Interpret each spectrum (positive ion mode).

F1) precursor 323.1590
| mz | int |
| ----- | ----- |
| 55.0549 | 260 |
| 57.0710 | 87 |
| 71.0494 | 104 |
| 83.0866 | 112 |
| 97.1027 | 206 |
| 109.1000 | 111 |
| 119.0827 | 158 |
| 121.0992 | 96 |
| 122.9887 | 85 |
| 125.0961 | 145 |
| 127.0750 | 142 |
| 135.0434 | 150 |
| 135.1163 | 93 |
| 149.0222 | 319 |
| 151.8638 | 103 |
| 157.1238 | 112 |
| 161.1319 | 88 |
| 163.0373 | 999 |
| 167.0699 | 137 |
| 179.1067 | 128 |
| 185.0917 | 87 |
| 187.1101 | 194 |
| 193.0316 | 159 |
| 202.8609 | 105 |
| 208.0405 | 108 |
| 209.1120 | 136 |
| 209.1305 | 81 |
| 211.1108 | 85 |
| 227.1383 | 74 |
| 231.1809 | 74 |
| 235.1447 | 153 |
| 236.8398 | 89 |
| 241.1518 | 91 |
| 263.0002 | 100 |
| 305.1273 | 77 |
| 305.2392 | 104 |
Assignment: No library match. Formula: undetermined. Low-mass fragments fit 161.1319 C12H17+, 135.1163 C10H15+, 127.0750 C7H11O2+, 125.0961 C8H13O+, 71.0494 C4H7O+.

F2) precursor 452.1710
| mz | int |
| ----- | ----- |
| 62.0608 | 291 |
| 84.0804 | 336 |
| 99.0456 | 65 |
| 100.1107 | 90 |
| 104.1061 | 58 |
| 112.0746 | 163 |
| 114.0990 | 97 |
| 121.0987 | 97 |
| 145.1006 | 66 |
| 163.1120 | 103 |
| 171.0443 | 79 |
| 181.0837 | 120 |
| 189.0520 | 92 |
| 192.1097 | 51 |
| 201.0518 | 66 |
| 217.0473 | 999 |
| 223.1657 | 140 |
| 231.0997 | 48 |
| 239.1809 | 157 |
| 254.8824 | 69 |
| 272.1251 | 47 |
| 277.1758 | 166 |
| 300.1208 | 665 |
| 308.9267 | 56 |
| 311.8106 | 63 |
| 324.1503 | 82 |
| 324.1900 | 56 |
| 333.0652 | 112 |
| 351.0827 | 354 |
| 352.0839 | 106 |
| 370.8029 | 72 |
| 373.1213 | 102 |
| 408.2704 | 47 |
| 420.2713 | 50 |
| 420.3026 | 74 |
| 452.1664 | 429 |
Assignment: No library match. Formula: undetermined. Low-mass fragments fit 163.1120 C11H15O+, 145.1006 C11H13+, 84.0804 C5H10N+. Often a marker: 84.0804 (lysine or pipecolate immonium); isomers are possible.

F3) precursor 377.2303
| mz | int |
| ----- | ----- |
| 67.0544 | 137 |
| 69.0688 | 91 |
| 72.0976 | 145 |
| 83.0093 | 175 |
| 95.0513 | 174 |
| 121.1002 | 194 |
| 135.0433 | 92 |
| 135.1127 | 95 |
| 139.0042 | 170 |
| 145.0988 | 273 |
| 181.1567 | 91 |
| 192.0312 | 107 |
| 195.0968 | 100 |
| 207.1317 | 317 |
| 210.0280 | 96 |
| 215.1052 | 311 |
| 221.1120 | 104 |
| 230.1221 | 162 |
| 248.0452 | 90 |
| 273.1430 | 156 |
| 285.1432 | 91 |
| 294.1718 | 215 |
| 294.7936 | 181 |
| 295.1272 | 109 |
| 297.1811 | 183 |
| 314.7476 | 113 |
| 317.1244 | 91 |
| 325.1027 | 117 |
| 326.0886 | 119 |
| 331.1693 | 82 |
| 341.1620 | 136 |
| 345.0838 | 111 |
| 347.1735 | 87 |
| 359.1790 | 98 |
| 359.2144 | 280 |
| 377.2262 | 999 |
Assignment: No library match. Formula: undetermined. Low-mass fragments fit 135.1127 C5H15N2O2+, 67.0544 C5H7+.

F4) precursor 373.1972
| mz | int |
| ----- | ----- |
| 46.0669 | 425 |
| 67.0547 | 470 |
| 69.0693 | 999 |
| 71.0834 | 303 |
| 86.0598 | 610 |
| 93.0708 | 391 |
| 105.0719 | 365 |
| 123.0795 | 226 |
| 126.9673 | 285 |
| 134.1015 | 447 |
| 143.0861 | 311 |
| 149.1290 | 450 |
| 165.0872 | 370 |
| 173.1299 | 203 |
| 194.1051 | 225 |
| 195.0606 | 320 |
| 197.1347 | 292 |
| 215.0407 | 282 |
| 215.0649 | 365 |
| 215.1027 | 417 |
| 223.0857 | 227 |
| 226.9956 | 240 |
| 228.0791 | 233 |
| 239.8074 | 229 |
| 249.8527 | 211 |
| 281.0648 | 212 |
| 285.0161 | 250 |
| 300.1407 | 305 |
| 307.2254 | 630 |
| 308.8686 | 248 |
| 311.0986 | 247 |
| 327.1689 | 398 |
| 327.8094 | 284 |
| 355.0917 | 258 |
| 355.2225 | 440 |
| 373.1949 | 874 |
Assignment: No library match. Formula: undetermined. Low-mass fragments fit 86.0598 C4H8NO+, 69.0693 C5H9+.

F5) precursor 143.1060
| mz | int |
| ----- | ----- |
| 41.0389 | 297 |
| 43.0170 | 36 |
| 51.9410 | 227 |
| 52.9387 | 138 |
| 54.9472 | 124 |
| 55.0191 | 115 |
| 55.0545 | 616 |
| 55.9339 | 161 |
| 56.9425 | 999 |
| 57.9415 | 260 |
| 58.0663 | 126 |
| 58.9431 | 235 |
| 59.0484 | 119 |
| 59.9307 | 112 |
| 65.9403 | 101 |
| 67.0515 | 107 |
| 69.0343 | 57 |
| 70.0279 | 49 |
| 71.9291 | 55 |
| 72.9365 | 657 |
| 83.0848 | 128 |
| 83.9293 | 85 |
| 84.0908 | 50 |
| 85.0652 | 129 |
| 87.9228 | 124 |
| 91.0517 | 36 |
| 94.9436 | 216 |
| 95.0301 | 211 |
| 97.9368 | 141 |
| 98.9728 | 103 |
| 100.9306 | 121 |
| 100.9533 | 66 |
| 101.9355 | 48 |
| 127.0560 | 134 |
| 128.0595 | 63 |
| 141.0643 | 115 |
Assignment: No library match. Formula: undetermined. Losses from the precursor: C2H4O2 to 83.0848. Low-mass fragments fit 55.0545 C4H7+, 41.0389 C3H5+.

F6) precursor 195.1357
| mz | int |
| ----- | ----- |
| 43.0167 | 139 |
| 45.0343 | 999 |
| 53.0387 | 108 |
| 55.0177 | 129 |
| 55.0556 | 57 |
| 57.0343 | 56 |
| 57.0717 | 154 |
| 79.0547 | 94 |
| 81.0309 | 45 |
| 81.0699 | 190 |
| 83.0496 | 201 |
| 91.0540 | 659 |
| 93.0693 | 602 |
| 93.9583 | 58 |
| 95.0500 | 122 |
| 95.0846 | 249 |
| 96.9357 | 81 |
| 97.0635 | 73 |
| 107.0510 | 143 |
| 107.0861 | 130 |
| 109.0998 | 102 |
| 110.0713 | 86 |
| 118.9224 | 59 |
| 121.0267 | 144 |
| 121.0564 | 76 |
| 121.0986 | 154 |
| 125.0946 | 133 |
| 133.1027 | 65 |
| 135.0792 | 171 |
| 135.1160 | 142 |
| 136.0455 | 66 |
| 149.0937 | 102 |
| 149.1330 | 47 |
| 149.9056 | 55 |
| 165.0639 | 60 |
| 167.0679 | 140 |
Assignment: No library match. Formula: undetermined. Losses from the precursor: C2H6O to 149.0937. Low-mass fragments fit 110.0713 C5H8N3+, 93.0693 C7H9+.

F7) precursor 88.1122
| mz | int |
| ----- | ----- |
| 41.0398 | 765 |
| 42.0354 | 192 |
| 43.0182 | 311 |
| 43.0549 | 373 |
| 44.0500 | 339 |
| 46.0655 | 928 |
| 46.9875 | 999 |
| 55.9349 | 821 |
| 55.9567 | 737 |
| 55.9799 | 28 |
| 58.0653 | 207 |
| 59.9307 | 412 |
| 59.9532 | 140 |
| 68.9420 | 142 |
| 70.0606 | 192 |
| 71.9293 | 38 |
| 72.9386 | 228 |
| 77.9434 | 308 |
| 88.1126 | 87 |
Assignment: Likely formula C5H13N ([M+H]+, ion C5H14N+). Much of the strong signal is not assigned to this ion.

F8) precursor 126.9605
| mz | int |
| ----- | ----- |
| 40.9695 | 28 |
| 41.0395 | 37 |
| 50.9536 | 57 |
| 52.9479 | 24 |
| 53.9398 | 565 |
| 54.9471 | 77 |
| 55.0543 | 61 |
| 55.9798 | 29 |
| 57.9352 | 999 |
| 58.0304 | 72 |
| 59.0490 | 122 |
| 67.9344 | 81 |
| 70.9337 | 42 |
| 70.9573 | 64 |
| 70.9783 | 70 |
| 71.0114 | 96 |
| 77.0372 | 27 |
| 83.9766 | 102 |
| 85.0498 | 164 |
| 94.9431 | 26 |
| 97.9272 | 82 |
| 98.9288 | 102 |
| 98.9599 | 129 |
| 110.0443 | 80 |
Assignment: Likely inorganic or metal-containing ion. (p = 0.80).

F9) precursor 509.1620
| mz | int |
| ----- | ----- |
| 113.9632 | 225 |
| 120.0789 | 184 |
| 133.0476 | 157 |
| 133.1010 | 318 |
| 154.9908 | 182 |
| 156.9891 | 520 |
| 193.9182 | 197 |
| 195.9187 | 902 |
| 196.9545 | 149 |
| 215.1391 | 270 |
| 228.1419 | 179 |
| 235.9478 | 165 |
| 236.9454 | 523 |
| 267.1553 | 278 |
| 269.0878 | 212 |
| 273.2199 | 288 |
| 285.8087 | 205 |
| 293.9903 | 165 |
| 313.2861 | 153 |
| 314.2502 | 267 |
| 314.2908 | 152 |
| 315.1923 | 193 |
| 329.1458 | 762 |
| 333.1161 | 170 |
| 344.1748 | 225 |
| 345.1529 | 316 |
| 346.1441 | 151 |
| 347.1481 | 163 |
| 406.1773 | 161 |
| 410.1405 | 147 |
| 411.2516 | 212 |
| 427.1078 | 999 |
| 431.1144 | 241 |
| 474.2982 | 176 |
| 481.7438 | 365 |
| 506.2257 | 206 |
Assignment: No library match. Formula: undetermined. Losses from the precursor: C6H6 to 431.1144. Low-mass fragments fit 133.1010 C10H13+.

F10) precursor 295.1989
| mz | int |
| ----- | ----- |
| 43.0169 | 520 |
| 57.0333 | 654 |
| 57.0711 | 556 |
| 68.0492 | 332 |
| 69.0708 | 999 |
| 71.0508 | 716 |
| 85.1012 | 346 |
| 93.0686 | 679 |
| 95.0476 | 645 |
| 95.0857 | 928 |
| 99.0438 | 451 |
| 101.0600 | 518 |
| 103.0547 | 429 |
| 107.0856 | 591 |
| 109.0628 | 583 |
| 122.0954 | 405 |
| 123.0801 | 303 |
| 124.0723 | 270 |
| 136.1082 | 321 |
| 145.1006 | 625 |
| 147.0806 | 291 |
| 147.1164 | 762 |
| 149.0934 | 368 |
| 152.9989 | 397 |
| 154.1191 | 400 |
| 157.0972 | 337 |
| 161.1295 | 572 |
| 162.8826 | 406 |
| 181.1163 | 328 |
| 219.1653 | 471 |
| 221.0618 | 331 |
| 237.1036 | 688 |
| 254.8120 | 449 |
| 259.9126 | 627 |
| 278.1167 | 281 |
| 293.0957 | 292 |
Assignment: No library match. Formula: undetermined. Low-mass fragments fit 157.0972 C7H13N2O2+, 101.0600 C5H9O2+, 99.0438 C5H7O2+, 95.0857 C7H11+, 85.1012 C6H13+, 68.0492 C4H6N+, 57.0333 C3H5O+.

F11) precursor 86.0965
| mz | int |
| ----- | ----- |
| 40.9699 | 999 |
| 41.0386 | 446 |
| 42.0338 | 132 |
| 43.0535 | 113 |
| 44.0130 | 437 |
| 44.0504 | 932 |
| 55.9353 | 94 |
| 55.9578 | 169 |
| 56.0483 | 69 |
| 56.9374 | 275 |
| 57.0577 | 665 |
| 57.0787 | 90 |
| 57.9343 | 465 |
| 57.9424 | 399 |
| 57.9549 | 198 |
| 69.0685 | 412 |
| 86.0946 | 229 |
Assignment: Tentative composition C5H12N+. This spectrum alone may not be enough to confirm it.

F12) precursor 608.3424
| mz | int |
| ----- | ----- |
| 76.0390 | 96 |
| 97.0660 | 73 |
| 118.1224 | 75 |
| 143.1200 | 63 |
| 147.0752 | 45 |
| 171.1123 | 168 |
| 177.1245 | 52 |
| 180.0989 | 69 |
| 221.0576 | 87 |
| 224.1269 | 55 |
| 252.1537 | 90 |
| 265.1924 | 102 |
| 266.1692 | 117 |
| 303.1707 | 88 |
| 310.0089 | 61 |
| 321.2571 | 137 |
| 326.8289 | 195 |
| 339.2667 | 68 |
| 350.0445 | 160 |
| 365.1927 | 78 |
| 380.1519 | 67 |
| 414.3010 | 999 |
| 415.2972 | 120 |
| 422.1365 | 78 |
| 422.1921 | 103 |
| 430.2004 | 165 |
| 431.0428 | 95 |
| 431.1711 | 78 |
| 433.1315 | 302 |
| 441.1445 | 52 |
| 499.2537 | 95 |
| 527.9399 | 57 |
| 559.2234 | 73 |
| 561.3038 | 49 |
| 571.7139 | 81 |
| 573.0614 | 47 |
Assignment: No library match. Formula: undetermined. Low-mass fragments fit 171.1123 C8H15N2O2+, 118.1224 C6H16NO+, 76.0390 C2H6NO2+.

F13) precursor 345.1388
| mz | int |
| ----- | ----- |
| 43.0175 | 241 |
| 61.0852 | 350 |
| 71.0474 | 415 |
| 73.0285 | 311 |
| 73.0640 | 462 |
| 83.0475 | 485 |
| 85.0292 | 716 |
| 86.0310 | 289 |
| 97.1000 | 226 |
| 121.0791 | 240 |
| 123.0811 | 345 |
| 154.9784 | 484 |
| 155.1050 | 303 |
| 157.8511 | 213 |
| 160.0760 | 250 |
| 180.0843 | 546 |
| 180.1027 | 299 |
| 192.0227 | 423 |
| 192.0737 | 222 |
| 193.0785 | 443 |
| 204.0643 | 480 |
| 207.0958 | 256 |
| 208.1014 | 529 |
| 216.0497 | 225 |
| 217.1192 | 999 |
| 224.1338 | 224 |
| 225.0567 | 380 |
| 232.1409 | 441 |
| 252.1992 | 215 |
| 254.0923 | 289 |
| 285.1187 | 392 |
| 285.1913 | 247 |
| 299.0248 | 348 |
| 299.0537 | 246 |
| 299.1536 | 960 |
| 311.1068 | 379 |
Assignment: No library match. Formula: undetermined. Low-mass fragments fit 73.0285 C3H5O2+, 43.0175 C2H3O+.

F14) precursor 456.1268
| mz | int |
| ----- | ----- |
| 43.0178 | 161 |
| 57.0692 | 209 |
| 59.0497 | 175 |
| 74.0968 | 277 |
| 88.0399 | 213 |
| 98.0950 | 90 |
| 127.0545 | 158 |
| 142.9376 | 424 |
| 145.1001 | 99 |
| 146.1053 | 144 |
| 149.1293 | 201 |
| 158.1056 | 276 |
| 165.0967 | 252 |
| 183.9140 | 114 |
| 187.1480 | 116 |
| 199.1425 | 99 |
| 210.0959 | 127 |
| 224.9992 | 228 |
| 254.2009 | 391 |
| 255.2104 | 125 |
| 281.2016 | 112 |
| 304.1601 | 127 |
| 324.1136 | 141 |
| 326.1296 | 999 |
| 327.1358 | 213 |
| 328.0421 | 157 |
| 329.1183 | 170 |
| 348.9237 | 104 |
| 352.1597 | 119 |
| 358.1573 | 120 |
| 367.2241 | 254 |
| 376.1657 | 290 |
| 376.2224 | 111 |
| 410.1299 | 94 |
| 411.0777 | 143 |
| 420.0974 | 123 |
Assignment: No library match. Formula: undetermined. Low-mass fragments fit 127.0545 C10H7+, 43.0178 C2H3O+.

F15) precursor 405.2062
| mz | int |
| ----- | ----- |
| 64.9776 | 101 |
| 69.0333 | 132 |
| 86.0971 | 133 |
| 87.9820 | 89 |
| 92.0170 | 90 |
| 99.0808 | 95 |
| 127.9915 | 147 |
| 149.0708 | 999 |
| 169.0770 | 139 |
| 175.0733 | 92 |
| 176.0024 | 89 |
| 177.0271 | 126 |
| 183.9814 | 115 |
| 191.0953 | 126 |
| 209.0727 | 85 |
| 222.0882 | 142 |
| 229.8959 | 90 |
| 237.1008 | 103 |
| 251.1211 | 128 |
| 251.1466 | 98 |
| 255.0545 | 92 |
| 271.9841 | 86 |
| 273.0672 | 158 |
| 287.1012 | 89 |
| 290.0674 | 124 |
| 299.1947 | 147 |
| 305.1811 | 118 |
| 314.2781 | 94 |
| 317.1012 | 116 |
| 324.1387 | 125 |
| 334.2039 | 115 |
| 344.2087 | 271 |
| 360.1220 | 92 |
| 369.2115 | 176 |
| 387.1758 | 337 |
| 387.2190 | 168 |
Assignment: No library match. Formula: undetermined. Low-mass fragments fit 69.0333 C4H5O+.

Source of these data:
Source: Homo sapiens
Acquired on: 6545 Q-TOF LC/MS
Study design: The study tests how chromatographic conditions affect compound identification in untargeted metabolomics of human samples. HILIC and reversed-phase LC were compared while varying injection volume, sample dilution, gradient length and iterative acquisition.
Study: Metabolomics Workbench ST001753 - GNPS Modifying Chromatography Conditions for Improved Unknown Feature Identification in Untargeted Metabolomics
